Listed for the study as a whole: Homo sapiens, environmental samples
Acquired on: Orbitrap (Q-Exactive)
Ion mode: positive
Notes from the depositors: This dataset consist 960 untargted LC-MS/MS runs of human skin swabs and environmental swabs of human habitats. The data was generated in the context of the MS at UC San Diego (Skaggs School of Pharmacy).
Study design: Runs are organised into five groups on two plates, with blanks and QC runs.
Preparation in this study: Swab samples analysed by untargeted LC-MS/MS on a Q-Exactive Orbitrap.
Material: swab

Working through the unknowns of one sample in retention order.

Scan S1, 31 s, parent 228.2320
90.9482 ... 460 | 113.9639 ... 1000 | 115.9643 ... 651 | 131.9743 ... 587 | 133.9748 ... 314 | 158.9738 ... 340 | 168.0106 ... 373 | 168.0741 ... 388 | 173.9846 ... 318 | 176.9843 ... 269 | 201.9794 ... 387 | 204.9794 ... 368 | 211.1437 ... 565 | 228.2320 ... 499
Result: Tentative composition C14H30NO+. This scan alone may not settle the call. Some main peaks are unassigned, so the spectrum may be mixed.

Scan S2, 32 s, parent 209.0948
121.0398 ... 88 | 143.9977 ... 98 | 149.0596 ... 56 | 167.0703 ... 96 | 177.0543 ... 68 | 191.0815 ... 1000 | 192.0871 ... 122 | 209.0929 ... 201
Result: Probably not a sample metabolite as such: calcium adduct ion, CaC7H18N2ONa+. (p = 0.62)

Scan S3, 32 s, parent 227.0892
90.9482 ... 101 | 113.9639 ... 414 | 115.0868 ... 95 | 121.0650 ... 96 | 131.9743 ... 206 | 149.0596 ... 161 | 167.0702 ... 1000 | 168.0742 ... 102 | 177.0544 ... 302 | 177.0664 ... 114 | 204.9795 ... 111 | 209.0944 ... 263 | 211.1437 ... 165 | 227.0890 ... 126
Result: C11H15O5+; most likely C11H14O5 as [M+H]+. No structure assigned.
